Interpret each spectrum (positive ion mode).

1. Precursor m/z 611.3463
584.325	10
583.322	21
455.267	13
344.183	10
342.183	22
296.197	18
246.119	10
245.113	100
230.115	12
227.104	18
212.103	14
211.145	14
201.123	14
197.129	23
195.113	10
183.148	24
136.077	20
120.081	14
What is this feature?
Low-mass fragments fit 120.081 C8H10N+. No confident formula. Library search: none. Retention 5.2 min.

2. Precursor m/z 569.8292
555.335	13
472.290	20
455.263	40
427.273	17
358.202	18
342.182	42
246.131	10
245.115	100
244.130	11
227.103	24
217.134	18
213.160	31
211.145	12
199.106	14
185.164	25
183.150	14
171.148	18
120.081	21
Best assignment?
Low-mass fragments fit 120.081 C8H10N+. Possible markers: 120.081 (phenylalanine immonium). No confident formula. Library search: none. Retention 5.2 min.

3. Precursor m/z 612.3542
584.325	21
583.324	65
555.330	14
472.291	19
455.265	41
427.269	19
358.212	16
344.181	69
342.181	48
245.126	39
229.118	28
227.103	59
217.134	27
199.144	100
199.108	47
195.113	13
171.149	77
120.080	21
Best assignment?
Low-mass fragments fit 120.080 C8H10N+. Possible markers: 120.080 (phenylalanine immonium). No confident formula. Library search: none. Retention 5.3 min.

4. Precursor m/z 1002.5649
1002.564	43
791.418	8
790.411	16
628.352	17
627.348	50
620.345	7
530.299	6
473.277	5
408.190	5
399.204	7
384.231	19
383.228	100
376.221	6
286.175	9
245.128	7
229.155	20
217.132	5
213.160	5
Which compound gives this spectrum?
Likely formula C52H75N9O11 ([M+H]+, ion C52H76N9O11+). Retention 5.3 min.
Peaks: m/z 1002.564 C52H76N9O11+ precursor; m/z 245.128 C14H17N2O2+; m/z 229.155 C11H21N2O3+; m/z 217.132 C13H17N2O+; m/z 213.160 C11H21N2O2+

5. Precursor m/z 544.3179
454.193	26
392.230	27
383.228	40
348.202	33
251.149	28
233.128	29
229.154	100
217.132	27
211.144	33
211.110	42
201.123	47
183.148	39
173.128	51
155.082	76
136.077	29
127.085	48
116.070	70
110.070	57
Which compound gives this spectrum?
Low-mass fragments fit 116.070 C5H10NO2+. No confident formula. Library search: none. Retention 5.3 min.

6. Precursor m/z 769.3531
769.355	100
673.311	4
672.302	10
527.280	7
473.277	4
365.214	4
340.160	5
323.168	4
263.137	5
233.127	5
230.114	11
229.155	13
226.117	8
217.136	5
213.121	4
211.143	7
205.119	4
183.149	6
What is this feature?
Likely formula C39H50N6O9 ([M+Na]+, ion C39H50N6NaO9+). Another ion of the same compound would help confirm this. Retention 5.3 min.
Peaks: m/z 769.355 C39H50N6NaO9+ precursor; m/z 183.149 C10H19N2O+

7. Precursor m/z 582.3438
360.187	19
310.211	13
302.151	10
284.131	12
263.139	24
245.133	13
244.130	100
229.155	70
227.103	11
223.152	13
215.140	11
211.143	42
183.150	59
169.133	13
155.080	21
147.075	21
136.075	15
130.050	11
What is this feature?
Low-mass fragments fit 147.075 C5H11N2O3+. No confident formula. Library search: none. Retention 5.4 min.

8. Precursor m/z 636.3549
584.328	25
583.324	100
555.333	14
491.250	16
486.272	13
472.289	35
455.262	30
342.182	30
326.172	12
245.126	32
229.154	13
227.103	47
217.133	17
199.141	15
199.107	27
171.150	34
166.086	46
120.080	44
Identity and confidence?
Low-mass fragments fit 171.150 C9H19N2O+, 120.080 C8H10N+. Possible markers: 120.080 (phenylalanine immonium). No confident formula. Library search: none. Retention 5.5 min.

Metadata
Organism: Staphylococcus aureus
Instrument: impact
Study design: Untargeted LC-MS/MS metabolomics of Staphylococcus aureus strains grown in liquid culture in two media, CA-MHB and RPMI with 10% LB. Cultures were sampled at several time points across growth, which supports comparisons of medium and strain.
Sample metadata: strain: LAC; medium: CA-MHB; time: 3.5 h; method: positive polarity, MS2
Dataset: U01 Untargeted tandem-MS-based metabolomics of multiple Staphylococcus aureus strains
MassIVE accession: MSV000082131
